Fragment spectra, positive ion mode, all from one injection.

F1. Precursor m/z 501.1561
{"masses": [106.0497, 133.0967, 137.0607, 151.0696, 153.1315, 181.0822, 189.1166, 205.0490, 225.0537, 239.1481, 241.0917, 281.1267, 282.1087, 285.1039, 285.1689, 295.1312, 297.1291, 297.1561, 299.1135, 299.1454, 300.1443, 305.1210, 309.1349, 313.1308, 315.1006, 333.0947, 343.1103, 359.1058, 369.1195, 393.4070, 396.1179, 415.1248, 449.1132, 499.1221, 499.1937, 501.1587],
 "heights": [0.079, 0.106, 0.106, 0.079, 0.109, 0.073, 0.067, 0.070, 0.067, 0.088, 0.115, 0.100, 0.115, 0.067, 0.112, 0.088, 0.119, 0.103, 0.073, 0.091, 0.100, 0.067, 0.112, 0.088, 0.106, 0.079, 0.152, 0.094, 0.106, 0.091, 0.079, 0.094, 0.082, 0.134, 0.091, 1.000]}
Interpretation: Ion formula probably C20H30NaO13+. This scan alone may not settle the call. Retention 1.7 min.

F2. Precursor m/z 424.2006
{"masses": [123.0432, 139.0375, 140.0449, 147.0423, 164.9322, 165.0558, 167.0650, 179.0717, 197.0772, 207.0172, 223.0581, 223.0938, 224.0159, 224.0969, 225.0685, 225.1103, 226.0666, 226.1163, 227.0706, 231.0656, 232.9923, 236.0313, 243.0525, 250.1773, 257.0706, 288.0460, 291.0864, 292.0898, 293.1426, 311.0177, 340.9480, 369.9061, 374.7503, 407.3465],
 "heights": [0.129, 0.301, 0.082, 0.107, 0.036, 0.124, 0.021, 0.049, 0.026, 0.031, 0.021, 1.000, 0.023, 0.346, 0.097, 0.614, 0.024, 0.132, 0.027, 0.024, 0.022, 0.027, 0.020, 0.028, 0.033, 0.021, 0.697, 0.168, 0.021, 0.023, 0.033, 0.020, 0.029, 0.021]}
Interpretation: Ion formula probably C20H32NaO8+. The selected precursor is its M+1 isotope peak. Confidence 0.71. Retention 1.4 min.

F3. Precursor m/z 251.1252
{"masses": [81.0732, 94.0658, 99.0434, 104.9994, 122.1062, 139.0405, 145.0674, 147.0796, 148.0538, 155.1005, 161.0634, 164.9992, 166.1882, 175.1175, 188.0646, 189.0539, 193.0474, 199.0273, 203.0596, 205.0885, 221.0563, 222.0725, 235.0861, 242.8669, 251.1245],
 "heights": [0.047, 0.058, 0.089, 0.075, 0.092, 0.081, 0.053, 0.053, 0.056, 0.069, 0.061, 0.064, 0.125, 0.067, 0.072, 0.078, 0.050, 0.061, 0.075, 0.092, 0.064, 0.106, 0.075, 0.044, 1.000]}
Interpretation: Ion formula C12H20NaO4+; adduct and structure open. This scan alone may not settle the call. Retention 1.7 min.

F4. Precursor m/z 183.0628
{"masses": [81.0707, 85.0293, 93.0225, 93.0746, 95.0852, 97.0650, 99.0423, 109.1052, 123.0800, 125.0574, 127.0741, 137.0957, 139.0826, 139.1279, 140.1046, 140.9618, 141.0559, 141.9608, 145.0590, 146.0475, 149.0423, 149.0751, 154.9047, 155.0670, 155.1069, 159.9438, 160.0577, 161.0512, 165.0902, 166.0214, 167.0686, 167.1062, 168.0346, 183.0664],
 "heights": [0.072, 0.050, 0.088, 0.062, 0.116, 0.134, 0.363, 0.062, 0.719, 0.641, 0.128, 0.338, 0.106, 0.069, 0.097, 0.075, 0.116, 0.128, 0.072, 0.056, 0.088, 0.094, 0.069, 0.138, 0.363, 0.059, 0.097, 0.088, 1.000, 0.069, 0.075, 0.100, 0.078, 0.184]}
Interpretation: Ion formula probably C7H12NaO4+. Retention 1.5 min.

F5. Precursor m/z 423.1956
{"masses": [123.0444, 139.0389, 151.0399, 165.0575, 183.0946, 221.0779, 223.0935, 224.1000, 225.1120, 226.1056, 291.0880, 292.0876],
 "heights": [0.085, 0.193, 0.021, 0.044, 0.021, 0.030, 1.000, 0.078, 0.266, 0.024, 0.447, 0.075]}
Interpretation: By mass alone: 139.0389 C7H7O3+, 123.0444 C7H7O2+. Retention 1.4 min.

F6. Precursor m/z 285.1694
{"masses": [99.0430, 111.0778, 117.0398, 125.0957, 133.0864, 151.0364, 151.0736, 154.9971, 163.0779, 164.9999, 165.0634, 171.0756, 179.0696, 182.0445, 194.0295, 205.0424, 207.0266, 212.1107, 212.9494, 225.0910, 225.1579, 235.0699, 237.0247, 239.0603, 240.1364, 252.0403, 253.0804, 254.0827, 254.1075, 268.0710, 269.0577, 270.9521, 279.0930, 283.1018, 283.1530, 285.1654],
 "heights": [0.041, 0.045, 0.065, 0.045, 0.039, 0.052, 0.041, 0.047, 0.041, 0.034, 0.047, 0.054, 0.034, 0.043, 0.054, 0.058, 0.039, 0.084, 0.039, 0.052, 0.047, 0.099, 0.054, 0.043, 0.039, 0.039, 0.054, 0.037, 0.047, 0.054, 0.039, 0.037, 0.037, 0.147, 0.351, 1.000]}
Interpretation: By mass alone: 133.0864 C6H13O3+, 125.0957 C8H13O+. Retention 1.7 min.

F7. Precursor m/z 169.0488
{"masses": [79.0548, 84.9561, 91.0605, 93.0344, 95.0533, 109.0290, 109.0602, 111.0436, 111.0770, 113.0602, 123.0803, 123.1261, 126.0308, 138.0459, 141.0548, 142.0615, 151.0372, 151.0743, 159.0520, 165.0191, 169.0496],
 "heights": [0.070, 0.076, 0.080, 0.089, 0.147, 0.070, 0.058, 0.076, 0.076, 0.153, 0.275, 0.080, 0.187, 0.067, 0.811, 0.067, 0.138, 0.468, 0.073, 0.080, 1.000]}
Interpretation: Likely formula C8H8O4 ([M+H]+, ion C8H9O4+). This scan alone may not settle the call. Confidence 0.91. Retention 1.3 min.
Ranked candidates for C8H8O4 [M+H]+: 0.16 2,6-Dimethoxyquinone, COC1=CC(=O)C=C(OC)C1=O; 0.12 2,5-Dimethoxy-1,4-benzoquinone, COC1=CC(=O)C(OC)=CC1=O; 0.05 4,5-dimethoxycyclohexa-3,5-diene-1,2-dione, COC1=CC(=O)C(=O)C=C1OC; 0.03 3,5-dimethoxycyclohexa-3,5-diene-1,2-dione, COC1=CC(=O)C(=O)C(OC)=C1; 0.64 something else
Peak assignments: 169.0496 C8H9O4+ (precursor); 141.0548 C7H9O3+ (loss of CO); 126.0308 C6H6O3+•; 113.0602 C6H9O2+ (loss of C2O2); 111.0436 C6H7O2+ (loss of C2H2O2); 109.0290 C6H5O2+ (loss of C2H4O2); 79.0548 C6H7+ (loss of C2H2O4)

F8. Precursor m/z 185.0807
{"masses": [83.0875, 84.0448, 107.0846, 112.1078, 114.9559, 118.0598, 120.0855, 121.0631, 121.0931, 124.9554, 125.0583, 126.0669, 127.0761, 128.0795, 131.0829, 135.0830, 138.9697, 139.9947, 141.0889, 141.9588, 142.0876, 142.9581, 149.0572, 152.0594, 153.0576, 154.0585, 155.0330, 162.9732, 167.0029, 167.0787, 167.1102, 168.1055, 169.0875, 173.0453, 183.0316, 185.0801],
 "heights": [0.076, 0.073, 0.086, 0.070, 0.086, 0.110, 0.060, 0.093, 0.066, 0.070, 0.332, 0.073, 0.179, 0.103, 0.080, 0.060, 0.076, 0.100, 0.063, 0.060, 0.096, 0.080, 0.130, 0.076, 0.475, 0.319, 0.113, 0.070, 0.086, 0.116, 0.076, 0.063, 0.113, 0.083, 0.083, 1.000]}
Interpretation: Ion formula probably C9H13O4+. Retention 1.7 min.

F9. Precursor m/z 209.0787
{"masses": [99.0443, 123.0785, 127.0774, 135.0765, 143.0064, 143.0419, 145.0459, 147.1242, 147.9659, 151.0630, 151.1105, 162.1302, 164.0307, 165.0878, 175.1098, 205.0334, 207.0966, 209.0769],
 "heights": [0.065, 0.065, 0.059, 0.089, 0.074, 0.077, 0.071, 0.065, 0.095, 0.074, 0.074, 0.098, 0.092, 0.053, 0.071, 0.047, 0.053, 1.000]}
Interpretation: Ion formula probably C9H14NaO4+. This scan alone may not settle the call. Retention 1.8 min.

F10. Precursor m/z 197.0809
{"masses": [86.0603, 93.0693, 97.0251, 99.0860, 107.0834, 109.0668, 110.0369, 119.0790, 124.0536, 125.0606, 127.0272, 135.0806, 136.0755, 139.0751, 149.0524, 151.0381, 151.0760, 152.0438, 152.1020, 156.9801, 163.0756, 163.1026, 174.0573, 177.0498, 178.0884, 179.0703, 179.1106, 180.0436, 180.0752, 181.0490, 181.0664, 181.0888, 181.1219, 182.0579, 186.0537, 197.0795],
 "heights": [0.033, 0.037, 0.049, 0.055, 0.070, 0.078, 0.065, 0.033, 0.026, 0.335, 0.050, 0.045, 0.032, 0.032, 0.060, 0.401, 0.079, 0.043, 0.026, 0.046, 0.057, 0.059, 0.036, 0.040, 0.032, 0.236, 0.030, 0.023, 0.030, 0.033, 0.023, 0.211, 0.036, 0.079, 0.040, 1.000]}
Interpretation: Likely formula C10H12O4 ([M+H]+, ion C10H13O4+). Retention 1.8 min.

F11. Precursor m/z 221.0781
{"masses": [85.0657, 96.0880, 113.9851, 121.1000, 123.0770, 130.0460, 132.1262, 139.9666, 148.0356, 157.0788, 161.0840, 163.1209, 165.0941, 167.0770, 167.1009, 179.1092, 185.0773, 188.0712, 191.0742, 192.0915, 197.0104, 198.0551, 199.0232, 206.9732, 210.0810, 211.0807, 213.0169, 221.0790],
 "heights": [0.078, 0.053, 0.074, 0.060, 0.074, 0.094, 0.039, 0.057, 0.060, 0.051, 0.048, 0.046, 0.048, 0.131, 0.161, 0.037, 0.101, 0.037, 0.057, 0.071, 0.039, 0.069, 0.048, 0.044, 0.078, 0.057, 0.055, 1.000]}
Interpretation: Ion formula probably C10H14NaO4+. This scan alone may not settle the call. Retention 1.6 min.

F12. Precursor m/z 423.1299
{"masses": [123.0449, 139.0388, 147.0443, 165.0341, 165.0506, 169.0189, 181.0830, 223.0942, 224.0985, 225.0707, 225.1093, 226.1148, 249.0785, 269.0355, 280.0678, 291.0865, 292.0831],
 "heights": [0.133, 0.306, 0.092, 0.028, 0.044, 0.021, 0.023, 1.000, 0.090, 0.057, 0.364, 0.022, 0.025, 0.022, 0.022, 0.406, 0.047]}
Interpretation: Ion formula probably C20H23O10+. Some main peaks are unassigned, so the spectrum may be mixed. Retention 1.4 min.

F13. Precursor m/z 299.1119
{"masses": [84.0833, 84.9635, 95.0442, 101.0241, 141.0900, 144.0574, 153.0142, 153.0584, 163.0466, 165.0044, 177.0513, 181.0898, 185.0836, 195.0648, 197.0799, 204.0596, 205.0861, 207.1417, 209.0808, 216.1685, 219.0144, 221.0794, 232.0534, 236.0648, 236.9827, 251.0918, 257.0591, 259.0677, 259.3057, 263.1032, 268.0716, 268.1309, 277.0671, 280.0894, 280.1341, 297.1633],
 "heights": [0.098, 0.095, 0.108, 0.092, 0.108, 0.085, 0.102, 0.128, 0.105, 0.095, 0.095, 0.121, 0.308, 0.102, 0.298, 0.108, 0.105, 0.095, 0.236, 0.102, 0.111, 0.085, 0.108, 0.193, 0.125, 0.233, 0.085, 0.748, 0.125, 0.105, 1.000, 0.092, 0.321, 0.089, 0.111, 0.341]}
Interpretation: Ion formula probably C14H19O7+. This ion alone may not settle the call. Some main peaks are unassigned, so the spectrum may be mixed. Retention 2.0 min.

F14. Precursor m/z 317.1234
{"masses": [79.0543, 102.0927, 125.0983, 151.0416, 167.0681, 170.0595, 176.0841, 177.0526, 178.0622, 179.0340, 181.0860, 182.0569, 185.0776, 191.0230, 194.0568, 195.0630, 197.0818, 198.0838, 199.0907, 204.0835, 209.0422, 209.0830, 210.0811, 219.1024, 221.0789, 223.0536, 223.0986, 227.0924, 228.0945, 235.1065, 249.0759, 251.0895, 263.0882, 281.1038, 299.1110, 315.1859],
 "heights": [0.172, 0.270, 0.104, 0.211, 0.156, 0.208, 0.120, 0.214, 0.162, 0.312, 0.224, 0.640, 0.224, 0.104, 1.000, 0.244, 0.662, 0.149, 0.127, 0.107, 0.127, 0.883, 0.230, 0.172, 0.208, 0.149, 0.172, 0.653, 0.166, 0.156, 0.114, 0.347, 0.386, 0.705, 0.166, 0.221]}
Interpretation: Ion formula probably C14H21O8+. This scan alone may not settle the call. Retention 1.9 min.

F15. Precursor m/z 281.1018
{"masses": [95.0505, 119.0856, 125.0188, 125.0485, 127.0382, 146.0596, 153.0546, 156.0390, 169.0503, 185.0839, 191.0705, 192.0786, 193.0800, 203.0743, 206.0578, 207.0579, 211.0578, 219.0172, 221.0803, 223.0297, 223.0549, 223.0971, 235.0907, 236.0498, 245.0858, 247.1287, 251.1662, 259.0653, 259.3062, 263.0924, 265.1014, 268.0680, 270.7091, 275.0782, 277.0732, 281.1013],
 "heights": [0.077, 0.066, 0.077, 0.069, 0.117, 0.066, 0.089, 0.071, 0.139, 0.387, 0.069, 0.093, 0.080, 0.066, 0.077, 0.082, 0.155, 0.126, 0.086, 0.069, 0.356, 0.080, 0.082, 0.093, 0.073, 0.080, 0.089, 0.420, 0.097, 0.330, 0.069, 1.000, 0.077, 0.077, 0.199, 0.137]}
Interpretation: Ion formula probably C14H17O6+. May be an in-source fragment. Some main peaks are unassigned, so the spectrum may be mixed. Retention 1.9 min.

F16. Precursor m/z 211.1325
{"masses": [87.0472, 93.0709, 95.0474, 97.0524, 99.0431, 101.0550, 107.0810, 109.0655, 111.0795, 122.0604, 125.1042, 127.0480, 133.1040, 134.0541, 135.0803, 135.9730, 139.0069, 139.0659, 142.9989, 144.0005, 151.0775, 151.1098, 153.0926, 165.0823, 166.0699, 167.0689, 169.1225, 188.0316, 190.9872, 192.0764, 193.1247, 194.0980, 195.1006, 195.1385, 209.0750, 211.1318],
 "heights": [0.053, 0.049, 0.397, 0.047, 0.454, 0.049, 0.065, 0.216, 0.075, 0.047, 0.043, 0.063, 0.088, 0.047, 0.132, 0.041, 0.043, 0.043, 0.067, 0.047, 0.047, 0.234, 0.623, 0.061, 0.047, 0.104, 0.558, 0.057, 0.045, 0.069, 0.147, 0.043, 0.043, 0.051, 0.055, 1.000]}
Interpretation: Ion formula C12H19O3+; adduct and structure open. This scan alone may not settle the call. Retention 2.0 min.
